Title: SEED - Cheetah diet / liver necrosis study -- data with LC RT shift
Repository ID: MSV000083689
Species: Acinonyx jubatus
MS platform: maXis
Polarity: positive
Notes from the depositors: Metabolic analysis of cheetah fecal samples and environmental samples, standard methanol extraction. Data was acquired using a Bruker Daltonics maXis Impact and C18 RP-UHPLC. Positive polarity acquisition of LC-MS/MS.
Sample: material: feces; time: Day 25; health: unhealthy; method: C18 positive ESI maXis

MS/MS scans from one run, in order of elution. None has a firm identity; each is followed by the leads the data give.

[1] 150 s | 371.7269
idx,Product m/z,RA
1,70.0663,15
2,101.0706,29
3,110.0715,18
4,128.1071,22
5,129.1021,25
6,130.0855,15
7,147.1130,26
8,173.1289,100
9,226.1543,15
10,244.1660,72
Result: Fragments with one fitting formula: 147.1130 C6H15N2O2+, 128.1071 C7H14NO+, 110.0715 C5H8N3+, 101.0706 C4H9N2O+. Commonly read as 110.0715 (histidine immonium), though other structures fit.

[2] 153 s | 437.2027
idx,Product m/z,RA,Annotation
1,116.0704,14,C5H10NO2+
2,129.1025,6,C6H13N2O+
3,167.0825,7,C8H11N2O2+
4,195.0776,96,C9H11N2O3+
5,196.0802,13,
6,223.0715,100,C10H11N2O4+
7,224.0722,10,
8,232.1450,7,C13H18N3O+
9,294.1449,7,C14H20N3O4+ (loss of C6H9NO3)
10,322.1385,5,
Result: Best ion formula, uncertain: C20H29N4O7+. Estimated probability 0.58.

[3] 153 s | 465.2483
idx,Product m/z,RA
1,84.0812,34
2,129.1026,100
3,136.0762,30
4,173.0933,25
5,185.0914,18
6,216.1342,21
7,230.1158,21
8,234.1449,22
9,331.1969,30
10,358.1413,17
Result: Fragments with one fitting formula: 136.0762 C8H10NO+, 129.1026 C6H13N2O+, 84.0812 C5H10N+. Commonly read as 136.0762 (tyrosine immonium), 84.0812 (lysine or pipecolate immonium), though other structures fit.

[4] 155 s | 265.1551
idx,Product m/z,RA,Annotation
1,72.0809,40,C4H10N+ (loss of C10H11NO3)
2,73.0846,4,
3,103.0564,5,
4,116.0692,8,
5,120.0817,100,C8H10N+ (loss of C6H11NO3)
6,121.0819,5,
7,166.0866,14,C9H12NO2+ (loss of C5H9NO)
Result: C14H21N2O3+; most likely C14H20N2O3 as [M+H]+. No structure assigned. Likely class: Carboxylic acids and derivatives. Estimated probability 0.98.
Candidates for C14H20N2O3 [M+H]+, with the chance of each: Valylphenylalanine, CC(C)C(N)C(=O)NC(Cc1ccccc1)C(=O)O, p=10% | not listed, p=90%

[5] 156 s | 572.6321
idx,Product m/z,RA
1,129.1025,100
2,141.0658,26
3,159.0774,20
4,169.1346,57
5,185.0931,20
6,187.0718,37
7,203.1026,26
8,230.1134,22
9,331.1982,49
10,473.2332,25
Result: Fragments with one fitting formula: 141.0658 C6H9N2O2+, 129.1025 C6H13N2O+.

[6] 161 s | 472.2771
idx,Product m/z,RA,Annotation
1,70.0664,10,
2,86.0966,7,C5H12N+
3,128.0715,9,C6H10NO2+
4,129.1024,11,C6H13N2O+
5,159.1132,47,C7H15N2O2+
6,171.1147,9,
7,187.1082,100,C8H15N2O3+
8,188.1113,11,
9,240.1350,8,C11H18N3O3+
10,286.1762,9,C13H24N3O4+ (loss of C8H14N2O3)
Result: Best ion formula, uncertain: C21H38N5O7+. Estimated probability 0.53.

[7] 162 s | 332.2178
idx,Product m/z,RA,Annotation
1,70.0659,10,C4H8N+
2,84.0807,12,C5H10N+
3,86.0967,16,C5H12N+
4,101.0708,18,C4H9N2O+
5,128.1068,17,C7H14NO+
6,129.1033,16,C6H13N2O+
7,173.1295,100,C8H17N2O2+ (loss of C7H13NO3)
8,174.1322,10,
9,175.1213,9,
10,187.1446,20,C9H19N2O2+ (loss of C6H11NO3)
Result: C15H30N3O5+; most likely C15H29N3O5 as [M+H]+. No structure assigned. Estimated probability 0.96.
Candidates for C15H29N3O5 [M+H]+, with the chance of each: Thr-Val-Ile, CCC(C)C(NC(=O)C(NC(=O)C(N)C(C)O)C(C)C)C(=O)O, p=19% | Thr-Val-Leu, CC(C)CC(NC(=O)C(NC(=O)C(N)C(C)O)C(C)C)C(=O)O, p=17% | not listed, p=64%

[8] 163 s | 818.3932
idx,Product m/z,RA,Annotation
1,136.0763,15,C8H10NO+
2,231.1362,14,C11H15N6+
3,233.1304,22,
4,261.1255,24,C17H15N3+•
5,328.1517,10,
6,558.2764,55,
7,559.2813,16,
8,655.3281,23,
9,656.3350,9,C36H44N6O6+•
10,818.3919,100,C38H56N7O13+ precursor
Result: Best ion formula, uncertain: C38H56N7O13+. Estimated probability 0.64.

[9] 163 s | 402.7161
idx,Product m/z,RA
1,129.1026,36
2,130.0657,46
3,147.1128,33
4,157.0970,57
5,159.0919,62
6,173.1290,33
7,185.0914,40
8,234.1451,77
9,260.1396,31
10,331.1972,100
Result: Fragments with one fitting formula: 173.1290 C8H17N2O2+, 159.0919 C10H11N2+, 147.1128 C6H15N2O2+, 130.0657 C9H8N+, 129.1026 C6H13N2O+. Commonly read as 159.0919 (tryptophan immonium), 130.0657 (indole methylene), though other structures fit.

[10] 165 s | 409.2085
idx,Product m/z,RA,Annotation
1,86.0969,51,C5H12N+
2,136.0764,32,C8H10NO+
3,138.0908,12,C8H12NO+
4,141.1015,32,
5,155.1183,66,C8H15N2O+
6,165.0551,13,C9H9O3+
7,182.0816,20,C9H12NO3+
8,183.1128,44,C9H15N2O2+
9,200.1390,100,C9H18N3O2+
10,201.1405,9,
Result: [M+H]+ of C19H28N4O6; a weak lead is Asn-Leu-Tyr, CC(C)CC(NC(=O)C(N)CC(N)=O)C(=O)NC(Cc1ccc(O)cc1)C(=O)O or something close to it. Likely class: Polypeptides. Estimated probability 0.52.
Candidates for C19H28N4O6 [M+H]+, with the chance of each: Asn-Leu-Tyr, CC(C)CC(NC(=O)C(N)CC(N)=O)C(=O)NC(Cc1ccc(O)cc1)C(=O)O, p=42% | Asn-Ile-Tyr, CCC(C)C(NC(=O)C(N)CC(N)=O)C(=O)NC(Cc1ccc(O)cc1)C(=O)O, p=10% | not listed, p=48%

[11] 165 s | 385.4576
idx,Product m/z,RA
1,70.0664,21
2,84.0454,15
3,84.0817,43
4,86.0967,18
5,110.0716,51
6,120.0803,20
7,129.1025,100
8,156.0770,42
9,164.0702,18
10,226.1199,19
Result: Fragments with one fitting formula: 156.0770 C6H10N3O2+, 129.1025 C6H13N2O+, 110.0716 C5H8N3+, 86.0967 C5H12N+. Commonly read as 110.0716 (histidine immonium), 86.0967 (leucine or isoleucine immonium), though other structures fit.

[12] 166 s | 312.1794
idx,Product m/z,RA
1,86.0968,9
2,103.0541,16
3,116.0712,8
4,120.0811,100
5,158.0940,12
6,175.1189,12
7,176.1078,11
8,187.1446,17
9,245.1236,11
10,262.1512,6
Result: Fragments with one fitting formula: 120.0811 C8H10N+, 116.0712 C5H10NO2+, 103.0541 C8H7+, 86.0968 C5H12N+. Commonly read as 120.0811 (phenylalanine immonium), though other structures fit. Ranked ion formulas (unconfirmed): C16H26NO5+ (score 0.10, explains 65%).

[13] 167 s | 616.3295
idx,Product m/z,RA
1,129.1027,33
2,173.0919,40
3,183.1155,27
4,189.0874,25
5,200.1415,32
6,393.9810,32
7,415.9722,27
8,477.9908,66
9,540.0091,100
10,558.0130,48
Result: Best ion formula, uncertain: C26H46N7O10+. A better scan would help confirm this.

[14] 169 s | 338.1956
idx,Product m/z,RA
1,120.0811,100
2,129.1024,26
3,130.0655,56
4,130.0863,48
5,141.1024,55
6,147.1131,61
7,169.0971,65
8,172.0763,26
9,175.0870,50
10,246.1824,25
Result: Fragments with one fitting formula: 147.1131 C6H15N2O2+, 141.1024 C7H13N2O+, 130.0863 C6H12NO2+, 130.0655 C9H8N+, 129.1024 C6H13N2O+, 120.0811 C8H10N+. Commonly read as 130.0655 (indole methylene), 120.0811 (phenylalanine immonium), though other structures fit.

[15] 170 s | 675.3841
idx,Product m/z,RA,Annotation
1,143.0817,22,C6H11N2O2+
2,169.0975,61,C8H13N2O2+
3,234.1270,39,
4,246.1809,16,C11H24N3O3+
5,262.1180,19,
6,268.1678,35,
7,359.1732,24,
8,414.2732,80,
9,415.2770,22,
10,675.3824,100,C32H51N8O8+ precursor
Result: C32H51N8O8+; most likely C32H50N8O8 as [M+H]+. No structure assigned. Likely class: Carboxylic acids and derivatives. Estimated probability 0.90.
Candidates for C32H50N8O8 [M+H]+, with the chance of each: CC(NC(=O)C1CCCN1C(=O)C(Cc1ccccc1)NC(=O)C(N)CC(N)=O)C(=O)NC(C(=O)NC(CCCCN)C(=O)O)C(C)C (in silico), p=22% | not listed, p=78%

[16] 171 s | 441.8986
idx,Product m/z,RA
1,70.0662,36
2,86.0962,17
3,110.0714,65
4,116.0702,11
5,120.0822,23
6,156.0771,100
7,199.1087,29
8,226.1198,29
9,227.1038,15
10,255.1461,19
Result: Fragments with one fitting formula: 156.0771 C6H10N3O2+, 116.0702 C5H10NO2+, 110.0714 C5H8N3+, 86.0962 C5H12N+. Commonly read as 110.0714 (histidine immonium), 86.0962 (leucine or isoleucine immonium), though other structures fit.

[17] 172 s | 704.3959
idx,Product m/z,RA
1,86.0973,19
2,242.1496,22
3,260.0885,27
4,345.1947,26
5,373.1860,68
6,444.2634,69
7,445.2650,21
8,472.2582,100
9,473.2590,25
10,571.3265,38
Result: Fragments with one fitting formula: 86.0973 C5H12N+. Commonly read as 86.0973 (leucine or isoleucine immonium), though other structures fit.

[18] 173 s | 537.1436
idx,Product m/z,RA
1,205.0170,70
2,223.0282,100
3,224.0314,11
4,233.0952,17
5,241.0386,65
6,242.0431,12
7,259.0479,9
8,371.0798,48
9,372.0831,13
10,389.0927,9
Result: Not annotated.

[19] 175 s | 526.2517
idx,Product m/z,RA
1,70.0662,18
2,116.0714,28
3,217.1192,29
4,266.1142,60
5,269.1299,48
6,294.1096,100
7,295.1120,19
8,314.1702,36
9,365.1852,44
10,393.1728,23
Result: Fragments with one fitting formula: 116.0714 C5H10NO2+.

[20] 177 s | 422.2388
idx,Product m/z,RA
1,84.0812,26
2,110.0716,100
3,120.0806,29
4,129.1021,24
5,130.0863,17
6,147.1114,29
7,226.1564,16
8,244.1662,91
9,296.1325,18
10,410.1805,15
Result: Fragments with one fitting formula: 130.0863 C6H12NO2+, 120.0806 C8H10N+, 110.0716 C5H8N3+, 84.0812 C5H10N+. Commonly read as 120.0806 (phenylalanine immonium), 110.0716 (histidine immonium), 84.0812 (lysine or pipecolate immonium), though other structures fit.

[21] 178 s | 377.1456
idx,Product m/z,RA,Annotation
1,84.0826,24,
2,120.0805,46,C8H10N+
3,129.1029,16,C6H13N2O+
4,136.0756,29,C8H10NO+
5,141.1039,16,
6,147.1144,18,
7,156.0993,19,
8,201.1243,47,C9H17N2O3+ (loss of C8H4N2O3)
9,243.0883,100,C12H11N4O2+ (loss of C5H10O4)
10,377.1448,38,C17H21N4O6+ precursor
Result: Tentatively Riboflavin, Cc1cc2nc3c(=O)[nH]c(=O)nc-3n(CC(O)C(O)C(O)CO)c2cc1C (C17H20N4O6, [M+H]+). Likely class: Pteridines and derivatives. Estimated probability 0.58.
Candidates for C17H20N4O6 [M+H]+, with the chance of each: Riboflavin, Cc1cc2nc3c(=O)[nH]c(=O)nc-3n(CC(O)C(O)C(O)CO)c2cc1C, p=58% | Cc1ccc2c(nc3c(=O)[nH]c(=O)nc-3n2CC(O)C(O)C(O)CO)c1C, p=11% | not listed, p=31%

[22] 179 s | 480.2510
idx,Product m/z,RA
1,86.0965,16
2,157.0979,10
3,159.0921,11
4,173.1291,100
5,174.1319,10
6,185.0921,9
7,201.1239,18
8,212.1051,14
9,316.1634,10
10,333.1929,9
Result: Fragments with one fitting formula: 173.1291 C8H17N2O2+, 159.0921 C10H11N2+, 157.0979 C7H13N2O2+, 86.0965 C5H12N+. Commonly read as 86.0965 (leucine or isoleucine immonium), though other structures fit.

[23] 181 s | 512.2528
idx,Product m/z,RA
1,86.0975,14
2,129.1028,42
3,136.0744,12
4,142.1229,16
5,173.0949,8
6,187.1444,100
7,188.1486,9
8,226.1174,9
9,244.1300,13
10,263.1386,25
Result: Fragments with one fitting formula: 142.1229 C8H16NO+, 129.1028 C6H13N2O+.

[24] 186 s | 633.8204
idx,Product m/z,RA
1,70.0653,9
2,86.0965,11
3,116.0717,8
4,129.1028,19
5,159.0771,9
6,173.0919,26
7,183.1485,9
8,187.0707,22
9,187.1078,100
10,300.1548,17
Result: Fragments with one fitting formula: 173.0919 C7H13N2O3+, 159.0771 C6H11N2O3+, 129.1028 C6H13N2O+, 86.0965 C5H12N+, 70.0653 C4H8N+.

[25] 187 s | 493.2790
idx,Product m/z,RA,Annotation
1,70.0659,18,C4H8N+
2,116.0695,19,
3,129.1025,15,C6H13N2O+
4,155.1178,26,C8H15N2O+
5,229.2032,15,C11H25N4O+
6,251.0707,23,C16H11O3+
7,265.0877,73,
8,266.0908,13,
9,464.2518,14,
10,493.2821,100,C28H37N4O4+ precursor
Result: C28H37N4O4+; most likely C28H36N4O4 as [M+H]+. No structure assigned. A better scan would help confirm this. Estimated probability 0.72.
Candidates for C28H36N4O4 [M+H]+, with the chance of each: O=C1C2c3cc(ccc3OC2c2ccc(O)cc2)C2CC(O)=NCCCN1CCCCNCCCN2, p=27% | O=C1CC2NCCCCNCCCN(CCCN1)C(=O)C1c3cc2ccc3OC1c1ccc(O)cc1, p=6% | O=C1CC2NCCCNCCCCN(CCCN1)C(=O)C=Cc1ccc(O)c(c1)Oc1ccc2cc1, p=6% | O=C1CC2NCCCNCCCCN(CCCN1)C(=O)C1c3c(cccc32)OC1c1ccc(O)cc1, p=5% | not listed, p=56%

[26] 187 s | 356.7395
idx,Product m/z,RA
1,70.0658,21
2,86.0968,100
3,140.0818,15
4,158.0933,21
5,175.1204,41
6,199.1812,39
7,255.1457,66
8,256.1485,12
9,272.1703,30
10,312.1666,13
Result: Fragments with one fitting formula: 140.0818 C6H10N3O+, 86.0968 C5H12N+, 70.0658 C4H8N+. Commonly read as 86.0968 (leucine or isoleucine immonium), 70.0658 (proline immonium), though other structures fit.

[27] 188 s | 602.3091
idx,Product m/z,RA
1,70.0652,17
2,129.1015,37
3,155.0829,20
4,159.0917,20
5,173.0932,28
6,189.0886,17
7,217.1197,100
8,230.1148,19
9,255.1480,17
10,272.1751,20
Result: Fragments with one fitting formula: 159.0917 C10H11N2+, 70.0652 C4H8N+. Commonly read as 159.0917 (tryptophan immonium), 70.0652 (proline immonium), though other structures fit.

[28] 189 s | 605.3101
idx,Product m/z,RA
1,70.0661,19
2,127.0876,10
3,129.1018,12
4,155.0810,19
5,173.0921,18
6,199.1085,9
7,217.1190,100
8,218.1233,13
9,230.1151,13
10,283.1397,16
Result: Fragments with one fitting formula: 173.0921 C7H13N2O3+.

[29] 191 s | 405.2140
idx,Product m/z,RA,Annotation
1,128.1068,19,C7H14NO+
2,138.0897,7,
3,144.0807,9,C10H10N+
4,146.0612,13,C9H8NO+
5,159.0922,18,C10H11N2+
6,173.1290,29,C8H17N2O2+
7,188.0706,100,C11H10NO2+
8,189.0742,15,
9,205.0962,30,
10,306.1458,14,C15H20N3O4+ (loss of C5H9NO)
Result: Likely CC(C)C(N)C(=O)NC(C(=O)NC(Cc1c[nH]c2ccccc12)C(=O)O)C(C)O or a close isomer (C20H28N4O5, [M+H]+). Likely class: Polypeptides. Estimated probability 0.73.
Candidates for C20H28N4O5 [M+H]+, with the chance of each: CC(C)C(N)C(=O)NC(C(=O)NC(Cc1c[nH]c2ccccc12)C(=O)O)C(C)O, p=73% | not listed, p=27%

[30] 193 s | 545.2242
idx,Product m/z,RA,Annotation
1,116.0704,20,C5H10NO2+
2,120.0801,17,C8H10N+
3,129.1012,22,
4,136.0760,100,C8H10NO+
5,137.0775,12,
6,166.0863,24,C9H12NO2+
7,173.0939,22,
8,183.1516,10,
9,189.0883,12,C7H13N2O4+
10,223.1097,13,
Result: Best ion formula, uncertain: C26H33N4O9+. Estimated probability 0.52.

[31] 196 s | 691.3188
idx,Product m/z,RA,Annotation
1,120.0812,27,C8H10N+
2,173.0913,20,
3,175.0865,30,C10H11N2O+
4,189.0889,13,
5,219.1344,18,C9H19N2O4+
6,242.1512,16,C11H20N3O3+
7,283.1449,29,C17H19N2O2+
8,292.0982,18,
9,309.1246,100,C18H17N2O3+
10,310.1266,25,
Result: Best ion formula, uncertain: C33H47N4O12+. A better scan would help confirm this. Estimated probability 0.69.

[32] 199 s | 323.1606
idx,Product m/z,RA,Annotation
1,96.0810,4,C6H10N+
2,110.0710,5,
3,124.0751,23,C7H10NO+ (loss of C9H13NO4)
4,136.0752,36,C8H10NO+ (loss of C8H13NO4)
5,164.0714,100,C9H10NO2+ (loss of C7H13NO3)
6,165.0750,9,
7,182.0803,15,
Result: Ion formula C16H23N2O5+; adduct and structure open. A better scan would help confirm this. Estimated probability 0.96.

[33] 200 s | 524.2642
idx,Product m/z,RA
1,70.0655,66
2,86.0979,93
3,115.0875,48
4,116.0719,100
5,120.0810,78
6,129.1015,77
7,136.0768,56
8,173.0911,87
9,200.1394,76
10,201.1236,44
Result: Fragments with one fitting formula: 120.0810 C8H10N+, 115.0875 C5H11N2O+, 70.0655 C4H8N+. Commonly read as 120.0810 (phenylalanine immonium), 70.0655 (proline immonium), though other structures fit.

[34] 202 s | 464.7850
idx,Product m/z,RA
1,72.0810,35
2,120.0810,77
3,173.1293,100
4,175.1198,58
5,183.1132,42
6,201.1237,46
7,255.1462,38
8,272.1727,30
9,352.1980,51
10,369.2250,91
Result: Fragments with one fitting formula: 120.0810 C8H10N+, 72.0810 C4H10N+. Commonly read as 120.0810 (phenylalanine immonium), though other structures fit.
